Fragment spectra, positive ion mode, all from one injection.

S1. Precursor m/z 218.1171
strong (>30%): 218.1178 [precursor]
medium (5-30%): 144.0432 [C9H6NO+ (loss of C4H10O)] 162.0553 190.0847 [C11H12NO2+ (loss of C2H4)]
weak (<5%): 109.0617 116.0491 [C8H6N+ (loss of C5H10O2)] 119.0835 125.0628 145.0485 146.0546 147.0468 147.0811 155.0045 156.1077 160.0965 163.0474 185.0589 186.0725 186.0978 191.0907 194.0578 198.1134 199.1091 203.0670 205.0852 208.1052
Annotation?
C13H16NO2+; most likely C13H15NO2 as [M+H]+. No structure assigned. A better scan would help confirm this. tR 234 s.

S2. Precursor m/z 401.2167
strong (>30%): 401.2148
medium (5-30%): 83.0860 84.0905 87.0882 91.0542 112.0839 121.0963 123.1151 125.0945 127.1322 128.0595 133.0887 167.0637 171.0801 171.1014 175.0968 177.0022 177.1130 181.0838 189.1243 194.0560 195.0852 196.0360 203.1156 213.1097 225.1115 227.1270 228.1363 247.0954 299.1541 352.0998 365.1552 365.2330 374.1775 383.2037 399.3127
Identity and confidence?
Ion formula probably C20H33O8+. A better scan would help confirm this. tR 235 s.

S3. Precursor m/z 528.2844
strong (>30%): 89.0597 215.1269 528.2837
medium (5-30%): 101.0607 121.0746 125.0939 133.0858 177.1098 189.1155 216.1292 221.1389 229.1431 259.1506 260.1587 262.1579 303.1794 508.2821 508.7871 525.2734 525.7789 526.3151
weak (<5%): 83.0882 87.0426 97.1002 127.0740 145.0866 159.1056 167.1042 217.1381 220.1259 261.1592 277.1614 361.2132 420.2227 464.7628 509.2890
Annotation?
By mass alone: 133.0858 C6H13O3+, 97.1002 C7H13+, 89.0597 C4H9O2+. Often a marker: 133.0858 (polyethylene glycol unit), 89.0597 (polyethylene glycol unit); isomers are possible. Formula: undetermined. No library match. tR 235 s.

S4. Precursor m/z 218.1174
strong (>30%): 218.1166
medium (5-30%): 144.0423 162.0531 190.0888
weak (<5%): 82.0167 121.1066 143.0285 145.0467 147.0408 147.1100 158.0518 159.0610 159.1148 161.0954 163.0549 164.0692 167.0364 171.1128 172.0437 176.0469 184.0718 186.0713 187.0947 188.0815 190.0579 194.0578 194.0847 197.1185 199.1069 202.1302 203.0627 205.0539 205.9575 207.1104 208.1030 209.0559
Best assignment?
Ion formula probably C13H16NO2+. tR 235 s.

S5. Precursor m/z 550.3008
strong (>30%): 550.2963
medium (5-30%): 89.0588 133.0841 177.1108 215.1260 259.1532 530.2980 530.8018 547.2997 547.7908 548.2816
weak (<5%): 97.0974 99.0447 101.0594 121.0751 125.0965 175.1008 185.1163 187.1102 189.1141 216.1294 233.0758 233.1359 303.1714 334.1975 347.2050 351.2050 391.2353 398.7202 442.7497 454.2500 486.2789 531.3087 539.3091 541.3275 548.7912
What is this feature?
By mass alone: 121.0751 C7H9N2+, 101.0594 C5H9O2+, 89.0588 C4H9O2+. Often a marker: 89.0588 (polyethylene glycol unit); isomers are possible. Formula: undetermined. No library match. tR 236 s.

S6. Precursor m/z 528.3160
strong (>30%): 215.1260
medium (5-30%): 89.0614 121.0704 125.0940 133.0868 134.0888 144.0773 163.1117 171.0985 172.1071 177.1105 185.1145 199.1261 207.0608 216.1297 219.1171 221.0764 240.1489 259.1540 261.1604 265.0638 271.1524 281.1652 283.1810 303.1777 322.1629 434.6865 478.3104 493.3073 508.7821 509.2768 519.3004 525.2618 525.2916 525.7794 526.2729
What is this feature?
By mass alone: 172.1071 C7H14N3O2+, 163.1117 C11H15O+. Formula: undetermined. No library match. tR 236 s.

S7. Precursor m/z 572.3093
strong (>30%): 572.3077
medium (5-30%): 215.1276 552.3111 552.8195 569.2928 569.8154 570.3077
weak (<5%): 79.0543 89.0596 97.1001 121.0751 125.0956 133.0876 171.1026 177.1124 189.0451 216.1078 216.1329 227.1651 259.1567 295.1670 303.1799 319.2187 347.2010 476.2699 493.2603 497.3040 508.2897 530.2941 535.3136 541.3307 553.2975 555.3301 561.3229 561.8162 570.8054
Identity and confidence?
By mass alone: 125.0956 C8H13O+, 121.0751 C7H9N2+, 97.1001 C7H13+, 89.0596 C4H9O2+, 79.0543 C6H7+. Often a marker: 89.0596 (polyethylene glycol unit); isomers are possible. Formula: undetermined. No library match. tR 237 s.

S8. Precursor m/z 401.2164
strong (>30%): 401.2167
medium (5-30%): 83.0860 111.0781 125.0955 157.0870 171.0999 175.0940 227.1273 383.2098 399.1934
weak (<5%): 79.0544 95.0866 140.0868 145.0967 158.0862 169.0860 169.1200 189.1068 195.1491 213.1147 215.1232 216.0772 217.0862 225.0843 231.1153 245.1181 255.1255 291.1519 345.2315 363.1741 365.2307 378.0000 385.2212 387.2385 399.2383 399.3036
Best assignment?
Ion formula probably C20H33O8+. tR 238 s.

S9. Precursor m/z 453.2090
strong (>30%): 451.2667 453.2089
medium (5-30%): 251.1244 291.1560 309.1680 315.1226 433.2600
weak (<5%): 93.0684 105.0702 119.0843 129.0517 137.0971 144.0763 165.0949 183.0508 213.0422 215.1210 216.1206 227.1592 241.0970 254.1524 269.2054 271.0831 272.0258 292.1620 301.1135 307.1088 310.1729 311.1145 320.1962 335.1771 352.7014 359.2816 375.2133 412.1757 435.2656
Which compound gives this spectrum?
Ion formula probably C21H34NaO9+. tR 238 s.

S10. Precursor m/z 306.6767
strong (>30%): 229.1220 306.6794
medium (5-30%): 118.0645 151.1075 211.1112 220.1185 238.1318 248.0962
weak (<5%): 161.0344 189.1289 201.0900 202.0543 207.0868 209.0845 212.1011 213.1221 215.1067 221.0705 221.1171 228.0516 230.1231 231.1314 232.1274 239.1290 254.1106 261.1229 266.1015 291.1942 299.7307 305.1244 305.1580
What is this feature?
Formula: undetermined. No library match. tR 246 s.

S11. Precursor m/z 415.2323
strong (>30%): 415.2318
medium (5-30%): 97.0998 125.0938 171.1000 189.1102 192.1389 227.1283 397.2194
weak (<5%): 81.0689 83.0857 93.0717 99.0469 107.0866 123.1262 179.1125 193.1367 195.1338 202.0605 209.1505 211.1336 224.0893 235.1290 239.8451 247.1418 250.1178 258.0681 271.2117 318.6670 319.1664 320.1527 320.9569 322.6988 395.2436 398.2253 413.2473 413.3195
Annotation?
Composition C21H35O8+; not identified further. This ion alone may not settle the call. tR 248 s.

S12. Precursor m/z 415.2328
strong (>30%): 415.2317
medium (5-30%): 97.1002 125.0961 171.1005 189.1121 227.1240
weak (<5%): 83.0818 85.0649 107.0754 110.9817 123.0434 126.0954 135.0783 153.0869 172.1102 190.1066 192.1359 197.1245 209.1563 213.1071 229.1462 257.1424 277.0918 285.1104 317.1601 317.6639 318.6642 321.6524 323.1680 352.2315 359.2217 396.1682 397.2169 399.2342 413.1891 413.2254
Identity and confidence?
Ion formula probably C21H35O8+. A better scan would help confirm this. tR 249 s.

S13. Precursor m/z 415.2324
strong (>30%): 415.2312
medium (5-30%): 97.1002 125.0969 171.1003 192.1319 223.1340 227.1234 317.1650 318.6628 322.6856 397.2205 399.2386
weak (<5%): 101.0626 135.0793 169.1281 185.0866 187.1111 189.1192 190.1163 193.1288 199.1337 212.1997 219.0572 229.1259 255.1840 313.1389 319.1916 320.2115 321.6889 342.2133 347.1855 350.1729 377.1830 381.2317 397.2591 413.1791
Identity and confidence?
Ion formula probably C21H35O8+. A better scan would help confirm this. tR 250 s.

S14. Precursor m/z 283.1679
strong (>30%): 107.0490 [C7H7O+ (loss of C12H16O)] 283.1693 [precursor]
medium (5-30%): 133.0650 [C9H9O+ (loss of C10H14O)] 189.1272 [C13H17O+ (loss of C6H6O)]
weak (<5%): 105.0429 108.0515 139.1228 147.0821 189.0905 190.1283 261.0456 267.1577 281.1764
Annotation?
Composition C19H23O2+; not identified further. A better scan would help confirm this. tR 251 s.

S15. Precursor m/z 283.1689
strong (>30%): 107.0485 [C7H7O+ (loss of C12H16O)]
medium (5-30%): 108.0521 147.0787 189.1287 190.1294 283.1678 [precursor]
weak (<5%): 121.0603 133.0674
Identity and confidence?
Composition C19H23O2+; not identified further. A better scan would help confirm this. tR 252 s.

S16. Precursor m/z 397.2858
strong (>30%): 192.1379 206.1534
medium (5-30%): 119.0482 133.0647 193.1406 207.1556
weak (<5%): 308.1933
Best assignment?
Tentative formulas, best first: C25H37N2O2+, score 0.16. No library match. tR 254 s.
